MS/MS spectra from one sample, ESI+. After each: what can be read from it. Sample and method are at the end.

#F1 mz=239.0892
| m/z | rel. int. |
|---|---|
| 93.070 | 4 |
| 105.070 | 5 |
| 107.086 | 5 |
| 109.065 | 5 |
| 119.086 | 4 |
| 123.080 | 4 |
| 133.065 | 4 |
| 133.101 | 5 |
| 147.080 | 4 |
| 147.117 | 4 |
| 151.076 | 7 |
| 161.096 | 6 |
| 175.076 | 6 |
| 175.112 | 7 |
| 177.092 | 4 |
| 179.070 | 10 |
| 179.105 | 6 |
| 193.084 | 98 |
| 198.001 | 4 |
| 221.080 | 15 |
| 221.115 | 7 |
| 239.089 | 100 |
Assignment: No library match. Formula: undetermined. Fragments with one fitting formula: 109.065 C7H9O+. Observed at 3.6 min.

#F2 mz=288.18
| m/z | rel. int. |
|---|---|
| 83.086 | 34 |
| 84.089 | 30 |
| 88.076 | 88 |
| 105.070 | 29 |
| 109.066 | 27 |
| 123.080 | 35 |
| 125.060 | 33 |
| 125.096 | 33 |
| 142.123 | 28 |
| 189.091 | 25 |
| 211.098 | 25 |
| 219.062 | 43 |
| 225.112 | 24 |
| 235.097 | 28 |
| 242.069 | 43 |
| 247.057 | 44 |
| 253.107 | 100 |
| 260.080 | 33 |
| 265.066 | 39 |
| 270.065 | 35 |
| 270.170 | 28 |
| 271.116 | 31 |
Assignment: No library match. Formula: undetermined. Fragments with one fitting formula: 142.123 C8H16NO+, 109.066 C7H9O+, 105.070 C8H9+, 88.076 C4H10NO+, 83.086 C6H11+. Observed at 3.6 min.

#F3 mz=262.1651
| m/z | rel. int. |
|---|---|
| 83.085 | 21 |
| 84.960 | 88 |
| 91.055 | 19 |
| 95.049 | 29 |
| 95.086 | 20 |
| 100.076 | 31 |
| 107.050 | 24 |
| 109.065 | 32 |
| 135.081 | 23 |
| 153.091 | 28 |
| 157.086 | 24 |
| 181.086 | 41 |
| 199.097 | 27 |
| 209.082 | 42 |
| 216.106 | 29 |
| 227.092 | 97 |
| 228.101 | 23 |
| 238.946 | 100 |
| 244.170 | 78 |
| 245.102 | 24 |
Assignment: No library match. Formula: undetermined. Fragments with one fitting formula: 100.076 C5H10NO+, 95.086 C7H11+, 83.085 C6H11+. Observed at 3.6 min.

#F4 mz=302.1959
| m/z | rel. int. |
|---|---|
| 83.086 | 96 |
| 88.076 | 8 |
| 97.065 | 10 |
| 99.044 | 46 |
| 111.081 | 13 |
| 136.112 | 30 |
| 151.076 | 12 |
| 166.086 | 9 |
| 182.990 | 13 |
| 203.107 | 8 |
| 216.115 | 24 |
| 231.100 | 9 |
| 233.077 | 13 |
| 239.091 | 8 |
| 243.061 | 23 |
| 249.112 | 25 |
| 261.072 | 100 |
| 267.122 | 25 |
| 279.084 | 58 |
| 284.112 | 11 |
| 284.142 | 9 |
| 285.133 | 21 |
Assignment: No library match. Formula: undetermined. Fragments with one fitting formula: 136.112 C9H14N+, 111.081 C7H11O+, 99.044 C5H7O2+, 97.065 C6H9O+, 88.076 C4H10NO+, 83.086 C6H11+. Observed at 3.6 min.

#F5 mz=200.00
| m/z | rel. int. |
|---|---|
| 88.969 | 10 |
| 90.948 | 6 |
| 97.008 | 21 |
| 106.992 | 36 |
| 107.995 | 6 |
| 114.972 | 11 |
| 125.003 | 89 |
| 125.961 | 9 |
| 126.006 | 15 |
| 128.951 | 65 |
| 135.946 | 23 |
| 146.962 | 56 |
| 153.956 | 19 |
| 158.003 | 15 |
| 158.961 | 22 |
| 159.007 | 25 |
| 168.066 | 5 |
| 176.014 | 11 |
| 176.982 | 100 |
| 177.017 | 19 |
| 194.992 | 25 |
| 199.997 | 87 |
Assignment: Reads as inorganic or metal-containing ion. Observed at 3.7 min.

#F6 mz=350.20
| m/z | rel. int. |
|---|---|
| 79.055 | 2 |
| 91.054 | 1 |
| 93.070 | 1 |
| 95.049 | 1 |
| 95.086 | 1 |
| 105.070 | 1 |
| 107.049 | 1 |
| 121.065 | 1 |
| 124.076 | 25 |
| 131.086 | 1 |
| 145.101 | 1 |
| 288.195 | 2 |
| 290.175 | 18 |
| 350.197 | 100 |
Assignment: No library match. Formula: undetermined. Fragments with one fitting formula: 124.076 C7H10NO+, 79.055 C6H7+. Observed at 3.7 min.

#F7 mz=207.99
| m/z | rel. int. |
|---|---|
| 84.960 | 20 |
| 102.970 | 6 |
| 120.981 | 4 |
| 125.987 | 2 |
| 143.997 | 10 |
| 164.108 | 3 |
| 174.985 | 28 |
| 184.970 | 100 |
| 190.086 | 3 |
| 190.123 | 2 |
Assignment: Reads as inorganic or metal-containing ion. Observed at 3.7 min.

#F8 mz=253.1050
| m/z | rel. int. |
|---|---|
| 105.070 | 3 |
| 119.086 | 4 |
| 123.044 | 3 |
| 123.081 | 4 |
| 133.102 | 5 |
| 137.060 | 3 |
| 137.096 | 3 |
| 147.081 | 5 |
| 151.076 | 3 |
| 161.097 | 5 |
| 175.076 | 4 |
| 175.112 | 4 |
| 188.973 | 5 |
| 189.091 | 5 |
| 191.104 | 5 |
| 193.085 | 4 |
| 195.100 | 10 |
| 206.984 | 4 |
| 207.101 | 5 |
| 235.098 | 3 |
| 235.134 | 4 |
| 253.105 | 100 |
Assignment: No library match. Formula: undetermined. Fragments with one fitting formula: 137.096 C9H13O+, 123.081 C8H11O+. Observed at 3.8 min.

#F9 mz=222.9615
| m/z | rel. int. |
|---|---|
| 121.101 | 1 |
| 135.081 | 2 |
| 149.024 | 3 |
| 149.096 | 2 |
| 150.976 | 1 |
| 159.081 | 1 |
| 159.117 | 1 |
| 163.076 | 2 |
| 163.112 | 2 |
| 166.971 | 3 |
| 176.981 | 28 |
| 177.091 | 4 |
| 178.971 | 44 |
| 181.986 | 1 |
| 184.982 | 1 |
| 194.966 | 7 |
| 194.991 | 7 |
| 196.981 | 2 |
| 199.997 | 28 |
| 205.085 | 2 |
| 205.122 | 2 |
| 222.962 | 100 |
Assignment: Reads as inorganic or metal-containing ion. Observed at 3.8 min.

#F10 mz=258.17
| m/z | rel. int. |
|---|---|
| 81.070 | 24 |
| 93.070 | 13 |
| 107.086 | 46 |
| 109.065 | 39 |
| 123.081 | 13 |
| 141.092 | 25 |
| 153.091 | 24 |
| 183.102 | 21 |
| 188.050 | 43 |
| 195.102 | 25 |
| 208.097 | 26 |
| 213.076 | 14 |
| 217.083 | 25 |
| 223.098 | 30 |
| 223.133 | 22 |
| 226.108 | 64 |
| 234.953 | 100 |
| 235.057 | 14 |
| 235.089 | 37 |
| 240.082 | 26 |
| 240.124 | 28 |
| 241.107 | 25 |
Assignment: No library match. Formula: undetermined. Fragments with one fitting formula: 141.092 C8H13O2+, 123.081 C8H11O+, 109.065 C7H9O+, 107.086 C8H11+, 93.070 C7H9+, 81.070 C6H9+. Observed at 3.8 min.

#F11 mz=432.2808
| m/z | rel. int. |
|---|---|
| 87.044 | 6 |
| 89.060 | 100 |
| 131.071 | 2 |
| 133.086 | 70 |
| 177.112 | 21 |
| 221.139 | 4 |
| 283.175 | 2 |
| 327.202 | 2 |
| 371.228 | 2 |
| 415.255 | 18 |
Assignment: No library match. Formula: undetermined. Fragments with one fitting formula: 133.086 C6H13O3+, 89.060 C4H9O2+, 87.044 C4H7O2+. Often a marker: 133.086 (polyethylene glycol unit), 89.060 (polyethylene glycol unit); isomers are possible. Observed at 3.8 min.

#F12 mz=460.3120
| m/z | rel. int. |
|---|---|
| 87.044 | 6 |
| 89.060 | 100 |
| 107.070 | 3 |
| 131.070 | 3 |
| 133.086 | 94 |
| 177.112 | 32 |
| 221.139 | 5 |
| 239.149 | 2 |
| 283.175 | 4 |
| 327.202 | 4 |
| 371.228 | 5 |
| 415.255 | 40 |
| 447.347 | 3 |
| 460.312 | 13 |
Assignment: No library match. Formula: undetermined. Fragments with one fitting formula: 133.086 C6H13O3+, 89.060 C4H9O2+, 87.044 C4H7O2+. Often a marker: 133.086 (polyethylene glycol unit), 89.060 (polyethylene glycol unit); isomers are possible. Observed at 3.8 min.

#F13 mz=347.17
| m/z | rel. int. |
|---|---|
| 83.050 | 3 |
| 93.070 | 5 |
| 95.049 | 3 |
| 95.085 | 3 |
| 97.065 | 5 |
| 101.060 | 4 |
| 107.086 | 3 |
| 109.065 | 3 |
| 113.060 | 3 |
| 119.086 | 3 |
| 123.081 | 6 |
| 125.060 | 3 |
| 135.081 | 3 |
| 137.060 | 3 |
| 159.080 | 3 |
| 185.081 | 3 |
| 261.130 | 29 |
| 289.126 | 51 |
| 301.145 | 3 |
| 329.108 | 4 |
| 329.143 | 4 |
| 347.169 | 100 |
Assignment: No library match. Formula: undetermined. Fragments with one fitting formula: 135.081 C9H11O+, 125.060 C7H9O2+, 123.081 C8H11O+, 119.086 C9H11+, 113.060 C6H9O2+, 109.065 C7H9O+, 107.086 C8H11+, 101.060 C5H9O2+, 97.065 C6H9O+, 95.085 C7H11+, 95.049 C6H7O+, 93.070 C7H9+, 83.050 C5H7O+. Observed at 3.8 min.

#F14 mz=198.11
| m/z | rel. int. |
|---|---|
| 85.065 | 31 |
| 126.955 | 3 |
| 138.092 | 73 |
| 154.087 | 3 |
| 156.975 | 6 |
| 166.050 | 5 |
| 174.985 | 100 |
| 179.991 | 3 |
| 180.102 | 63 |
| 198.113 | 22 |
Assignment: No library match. Formula: undetermined. Fragments with one fitting formula: 85.065 C5H9O+. Observed at 3.8 min.

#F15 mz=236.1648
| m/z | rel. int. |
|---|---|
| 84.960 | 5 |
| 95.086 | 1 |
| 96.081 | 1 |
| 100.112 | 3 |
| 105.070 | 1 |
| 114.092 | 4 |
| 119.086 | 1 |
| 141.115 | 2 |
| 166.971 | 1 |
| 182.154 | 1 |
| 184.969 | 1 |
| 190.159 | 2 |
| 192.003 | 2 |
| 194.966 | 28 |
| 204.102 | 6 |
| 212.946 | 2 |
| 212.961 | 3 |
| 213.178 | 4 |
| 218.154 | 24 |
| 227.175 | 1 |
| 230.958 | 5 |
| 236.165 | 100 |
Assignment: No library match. Formula: undetermined. Fragments with one fitting formula: 119.086 C9H11+, 114.092 C6H12NO+, 100.112 C6H14N+, 96.081 C6H10N+. Observed at 3.8 min.

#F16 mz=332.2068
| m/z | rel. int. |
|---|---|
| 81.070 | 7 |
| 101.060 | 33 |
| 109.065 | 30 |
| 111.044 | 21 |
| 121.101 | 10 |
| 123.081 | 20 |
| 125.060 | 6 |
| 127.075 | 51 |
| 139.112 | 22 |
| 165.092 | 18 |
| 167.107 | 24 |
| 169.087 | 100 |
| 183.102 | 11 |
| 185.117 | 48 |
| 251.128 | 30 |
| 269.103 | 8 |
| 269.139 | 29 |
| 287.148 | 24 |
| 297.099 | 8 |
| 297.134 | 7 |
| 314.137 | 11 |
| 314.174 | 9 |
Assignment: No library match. Formula: undetermined. Fragments with one fitting formula: 127.075 C7H11O2+, 125.060 C7H9O2+, 123.081 C8H11O+, 121.101 C9H13+, 111.044 C6H7O2+, 109.065 C7H9O+, 101.060 C5H9O2+, 81.070 C6H9+. Observed at 3.8 min.

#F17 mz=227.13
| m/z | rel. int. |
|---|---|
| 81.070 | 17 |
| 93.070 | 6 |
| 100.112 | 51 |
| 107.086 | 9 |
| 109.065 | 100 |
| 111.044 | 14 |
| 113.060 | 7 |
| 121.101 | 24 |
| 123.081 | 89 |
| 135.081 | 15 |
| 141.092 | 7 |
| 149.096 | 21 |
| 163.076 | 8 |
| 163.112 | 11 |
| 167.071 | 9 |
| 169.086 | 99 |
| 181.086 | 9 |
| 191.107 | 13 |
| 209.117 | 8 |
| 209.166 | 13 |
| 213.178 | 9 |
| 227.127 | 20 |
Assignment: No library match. Formula: undetermined. Fragments with one fitting formula: 163.112 C11H15O+, 149.096 C10H13O+, 141.092 C8H13O2+, 121.101 C9H13+, 107.086 C8H11+, 100.112 C6H14N+, 93.070 C7H9+, 81.070 C6H9+. Observed at 3.9 min.

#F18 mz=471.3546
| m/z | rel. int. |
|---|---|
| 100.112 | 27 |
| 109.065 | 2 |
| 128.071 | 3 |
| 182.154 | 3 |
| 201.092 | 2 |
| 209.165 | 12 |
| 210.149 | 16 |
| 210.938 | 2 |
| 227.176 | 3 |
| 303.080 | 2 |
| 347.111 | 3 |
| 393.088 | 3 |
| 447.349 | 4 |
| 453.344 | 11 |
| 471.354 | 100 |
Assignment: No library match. Formula: undetermined. Fragments with one fitting formula: 128.071 C6H10NO2+, 109.065 C7H9O+, 100.112 C6H14N+. Observed at 3.9 min.

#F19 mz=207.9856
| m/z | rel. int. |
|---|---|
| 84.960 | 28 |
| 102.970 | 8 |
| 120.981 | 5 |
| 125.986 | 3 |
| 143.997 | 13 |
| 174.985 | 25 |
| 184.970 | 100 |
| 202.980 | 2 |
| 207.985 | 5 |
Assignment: Reads as inorganic or metal-containing ion. Observed at 4.0 min.

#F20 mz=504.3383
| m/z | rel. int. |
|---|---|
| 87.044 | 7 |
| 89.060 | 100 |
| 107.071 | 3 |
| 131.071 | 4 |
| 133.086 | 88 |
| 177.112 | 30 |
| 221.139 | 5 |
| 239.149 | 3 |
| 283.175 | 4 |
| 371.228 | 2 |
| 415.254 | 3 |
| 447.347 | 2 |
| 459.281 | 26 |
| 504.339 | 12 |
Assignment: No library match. Formula: undetermined. Fragments with one fitting formula: 133.086 C6H13O3+, 89.060 C4H9O2+, 87.044 C4H7O2+. Often a marker: 133.086 (polyethylene glycol unit), 89.060 (polyethylene glycol unit); isomers are possible. Observed at 4.0 min.

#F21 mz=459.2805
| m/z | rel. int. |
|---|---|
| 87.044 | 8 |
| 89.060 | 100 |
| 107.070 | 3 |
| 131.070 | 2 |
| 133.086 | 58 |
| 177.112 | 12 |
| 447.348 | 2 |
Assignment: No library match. Formula: undetermined. Fragments with one fitting formula: 133.086 C6H13O3+, 89.060 C4H9O2+, 87.044 C4H7O2+. Often a marker: 133.086 (polyethylene glycol unit), 89.060 (polyethylene glycol unit); isomers are possible. Observed at 4.0 min.

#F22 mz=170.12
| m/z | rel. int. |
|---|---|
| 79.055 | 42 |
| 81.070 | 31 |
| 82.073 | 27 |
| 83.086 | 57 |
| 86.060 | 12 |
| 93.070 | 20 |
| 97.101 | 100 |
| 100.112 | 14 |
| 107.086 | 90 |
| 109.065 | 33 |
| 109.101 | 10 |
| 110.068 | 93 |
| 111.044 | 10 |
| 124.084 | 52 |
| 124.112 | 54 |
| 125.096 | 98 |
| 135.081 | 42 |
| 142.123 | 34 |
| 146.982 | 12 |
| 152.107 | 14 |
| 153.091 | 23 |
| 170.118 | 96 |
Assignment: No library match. Formula: undetermined. Observed at 4.0 min.

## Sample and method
Instrument: Q-Exactive
Sample: run type: medium control; extract: filtered (DOM); material: culture dissolved organic matter
Data set: Pseudonitzschia Metabolomes
Tags: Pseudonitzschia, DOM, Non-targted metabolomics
